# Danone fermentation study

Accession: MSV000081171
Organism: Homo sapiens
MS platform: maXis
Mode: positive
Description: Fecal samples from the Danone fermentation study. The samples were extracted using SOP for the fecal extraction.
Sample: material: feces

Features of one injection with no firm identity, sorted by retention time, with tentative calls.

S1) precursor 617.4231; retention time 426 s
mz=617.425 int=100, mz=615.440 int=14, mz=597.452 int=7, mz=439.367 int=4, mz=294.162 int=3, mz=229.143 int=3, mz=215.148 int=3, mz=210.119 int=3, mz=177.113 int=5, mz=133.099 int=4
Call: Not annotated.

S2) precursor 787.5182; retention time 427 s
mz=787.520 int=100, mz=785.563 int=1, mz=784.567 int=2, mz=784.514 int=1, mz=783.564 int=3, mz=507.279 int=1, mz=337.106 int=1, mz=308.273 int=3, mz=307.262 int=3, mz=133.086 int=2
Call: By mass alone: 133.086 C6H13O3+.

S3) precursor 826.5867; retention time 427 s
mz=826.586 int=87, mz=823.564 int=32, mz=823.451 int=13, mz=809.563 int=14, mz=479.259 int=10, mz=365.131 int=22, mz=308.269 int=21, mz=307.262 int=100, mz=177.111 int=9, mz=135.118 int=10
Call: No annotation.

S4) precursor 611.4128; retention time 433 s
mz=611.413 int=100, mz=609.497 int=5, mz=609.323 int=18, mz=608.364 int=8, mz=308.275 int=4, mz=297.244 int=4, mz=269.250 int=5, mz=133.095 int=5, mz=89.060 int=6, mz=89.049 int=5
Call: By mass alone: 89.060 C4H9O2+.

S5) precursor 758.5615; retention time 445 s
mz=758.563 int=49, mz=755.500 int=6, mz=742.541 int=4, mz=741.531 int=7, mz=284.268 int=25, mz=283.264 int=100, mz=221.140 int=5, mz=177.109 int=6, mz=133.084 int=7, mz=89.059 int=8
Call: Tentative composition C38H80NO13+. The call may need more than this one scan.

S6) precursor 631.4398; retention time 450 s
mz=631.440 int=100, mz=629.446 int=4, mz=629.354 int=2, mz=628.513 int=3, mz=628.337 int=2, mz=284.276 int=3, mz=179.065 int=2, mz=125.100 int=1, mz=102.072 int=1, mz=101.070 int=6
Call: By mass alone: 101.070 C4H9N2O+.

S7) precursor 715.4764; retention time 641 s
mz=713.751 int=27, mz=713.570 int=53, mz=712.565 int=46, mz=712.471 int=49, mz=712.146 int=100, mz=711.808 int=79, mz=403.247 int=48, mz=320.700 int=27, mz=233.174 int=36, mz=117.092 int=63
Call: No confident match or formula.

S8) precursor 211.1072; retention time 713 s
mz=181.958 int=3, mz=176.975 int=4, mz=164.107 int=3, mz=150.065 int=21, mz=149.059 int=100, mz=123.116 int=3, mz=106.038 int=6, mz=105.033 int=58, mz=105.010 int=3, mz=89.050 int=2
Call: Tentative formulas, best first: C10H15N2O3+ 0.28.
